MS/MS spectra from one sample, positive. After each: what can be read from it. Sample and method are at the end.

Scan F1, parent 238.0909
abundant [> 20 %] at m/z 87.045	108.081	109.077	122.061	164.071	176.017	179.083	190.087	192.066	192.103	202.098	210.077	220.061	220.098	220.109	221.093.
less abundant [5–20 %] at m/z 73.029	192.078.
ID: Tentative composition C11H13N2O4+. The selected precursor is its M+1 isotope peak. CE 30.

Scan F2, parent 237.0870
abundant [> 20 %] at m/z 137.072 [C7H9N2O+ (C4H4O3 lost)]	138.053	191.046 [C9H7N2O3+ (C2H6O lost)]	219.077 [C11H11N2O3+ (H2O lost)]	237.088 [C11H13N2O4+ (precursor)].
less abundant [5–20 %] at m/z 87.045 [C4H7O2+ (C7H6N2O2 lost)]	101.060 [C5H9O2+ (C6H4N2O2 lost)]	140.069	178.087 [C10H12NO2+ (CHNO2 lost)]	191.083 [C10H11N2O2+ (CH2O2 lost)]	219.114.
low abundance [≤ 5 %] at m/z 55.055 [C4H7+ (C7H6N2O4 lost)]	70.066 [C4H8N+ (C7H5NO4 lost)]	84.081 [C5H10N+ (C6H3NO4 lost)]	108.045 [C6H6NO+ (C5H7NO3 lost)]	175.009	191.119.
ID: Ion C11H13N2O4+, likely [M+H]+ of C11H12N2O4; structure open. CE 30.

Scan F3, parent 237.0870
abundant [> 20 %] at m/z 137.072 [C7H9N2O+ (C4H4O3 lost)]	138.053	191.046 [C9H7N2O3+ (C2H6O lost)]	219.077 [C11H11N2O3+ (H2O lost)]	237.088 [C11H13N2O4+ (precursor)].
less abundant [5–20 %] at m/z 87.044 [C4H7O2+ (C7H6N2O2 lost)]	101.060 [C5H9O2+ (C6H4N2O2 lost)]	140.069	175.009	191.083 [C10H11N2O2+ (CH2O2 lost)]	219.114.
low abundance [≤ 5 %] at m/z 55.055 [C4H7+ (C7H6N2O4 lost)]	134.097 [C9H12N+ (C2HNO4 lost)]	191.119.
ID: Ion C11H13N2O4+, likely [M+H]+ of C11H12N2O4; structure open. CE 30.

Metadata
Acquired on: Thermo Orbitrap Exploris 480
Sample metadata: material: feces; clinical group: ME/CFS patient; extract: 50% methanol, C18 solid phase extraction; condition: MECFS; sample source: Fecal sample
Project: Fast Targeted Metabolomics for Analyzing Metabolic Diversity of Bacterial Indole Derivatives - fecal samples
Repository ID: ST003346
